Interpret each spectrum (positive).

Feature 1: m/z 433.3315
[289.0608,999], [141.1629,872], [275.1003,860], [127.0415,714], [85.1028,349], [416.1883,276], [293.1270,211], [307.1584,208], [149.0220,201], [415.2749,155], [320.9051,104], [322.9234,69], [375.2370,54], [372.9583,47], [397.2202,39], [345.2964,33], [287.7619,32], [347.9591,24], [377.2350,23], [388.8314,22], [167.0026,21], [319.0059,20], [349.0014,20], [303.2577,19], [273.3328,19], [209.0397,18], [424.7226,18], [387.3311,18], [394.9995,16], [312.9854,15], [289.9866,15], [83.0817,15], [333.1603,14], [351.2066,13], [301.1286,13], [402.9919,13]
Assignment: Ion formula probably C27H45O4+. Some main peaks are unassigned, so the spectrum may be mixed. Observed at 19.8 min.

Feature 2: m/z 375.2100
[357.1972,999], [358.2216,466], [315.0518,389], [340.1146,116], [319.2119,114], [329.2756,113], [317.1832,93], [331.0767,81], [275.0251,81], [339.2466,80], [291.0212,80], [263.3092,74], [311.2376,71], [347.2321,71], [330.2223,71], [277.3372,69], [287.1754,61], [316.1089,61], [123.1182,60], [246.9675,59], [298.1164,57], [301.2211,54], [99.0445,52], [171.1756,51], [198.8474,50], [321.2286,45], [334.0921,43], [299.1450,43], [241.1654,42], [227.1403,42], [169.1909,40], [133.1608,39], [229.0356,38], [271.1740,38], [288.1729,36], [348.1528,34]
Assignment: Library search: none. No formula scored well. By mass alone: 171.1756 C11H23O+, 123.1182 C9H15+. Observed at 1.6 min.

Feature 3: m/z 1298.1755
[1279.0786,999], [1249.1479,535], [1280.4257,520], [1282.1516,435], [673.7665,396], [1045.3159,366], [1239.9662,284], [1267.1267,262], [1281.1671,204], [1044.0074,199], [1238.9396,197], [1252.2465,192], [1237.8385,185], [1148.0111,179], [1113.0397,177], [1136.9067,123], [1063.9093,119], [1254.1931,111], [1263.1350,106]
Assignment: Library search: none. No formula scored well. Losses from the precursor: H2O + NH3 to 1263.1350, CO2 to 1254.1931. Observed at 29.1 min.

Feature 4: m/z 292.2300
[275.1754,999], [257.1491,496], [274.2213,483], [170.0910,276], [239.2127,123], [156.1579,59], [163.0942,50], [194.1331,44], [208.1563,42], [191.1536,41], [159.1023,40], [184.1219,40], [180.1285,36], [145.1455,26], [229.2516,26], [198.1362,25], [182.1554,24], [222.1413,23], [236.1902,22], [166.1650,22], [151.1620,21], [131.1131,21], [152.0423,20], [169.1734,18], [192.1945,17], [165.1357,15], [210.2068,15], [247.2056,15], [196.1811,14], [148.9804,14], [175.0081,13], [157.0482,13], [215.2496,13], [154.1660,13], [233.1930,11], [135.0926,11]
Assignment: Composition C18H30NO2+; not identified further. This scan alone may not settle the call. Some main peaks are unassigned, so the spectrum may be mixed. Observed at 3.3 min.

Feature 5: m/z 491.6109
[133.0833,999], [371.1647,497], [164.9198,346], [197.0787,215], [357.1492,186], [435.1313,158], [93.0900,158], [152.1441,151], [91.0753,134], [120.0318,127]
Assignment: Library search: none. No formula scored well. By mass alone: 152.1441 C10H18N+, 91.0753 C4H11O2+. Observed at 8.7 min.

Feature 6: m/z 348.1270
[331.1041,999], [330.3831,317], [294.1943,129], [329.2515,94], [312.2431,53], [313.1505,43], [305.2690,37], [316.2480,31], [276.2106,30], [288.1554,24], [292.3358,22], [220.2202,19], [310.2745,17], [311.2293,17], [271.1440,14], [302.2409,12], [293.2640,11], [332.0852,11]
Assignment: Ion formula probably C18H22NO4S+. Another ion of the same compound would help confirm this. Observed at 3.2 min.

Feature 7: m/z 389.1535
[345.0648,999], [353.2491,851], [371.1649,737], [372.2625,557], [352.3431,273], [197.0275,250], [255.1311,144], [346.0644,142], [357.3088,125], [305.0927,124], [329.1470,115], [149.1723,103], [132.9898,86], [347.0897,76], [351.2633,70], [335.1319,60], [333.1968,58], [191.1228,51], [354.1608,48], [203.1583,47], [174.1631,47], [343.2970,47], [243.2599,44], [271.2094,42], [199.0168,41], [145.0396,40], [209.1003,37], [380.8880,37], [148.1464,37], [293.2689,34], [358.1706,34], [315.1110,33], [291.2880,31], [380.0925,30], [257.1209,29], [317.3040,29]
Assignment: Ion formula probably C20H25N2O4S+. Another ion of the same compound would help confirm this. Some main peaks are unassigned, so the spectrum may be mixed. Observed at 3.5 min.

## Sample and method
Mass spectrometer: LTQ Velos ETD
Method: LC-MS/MS lipidomics, positive mode
Run type: pooled QC
Project: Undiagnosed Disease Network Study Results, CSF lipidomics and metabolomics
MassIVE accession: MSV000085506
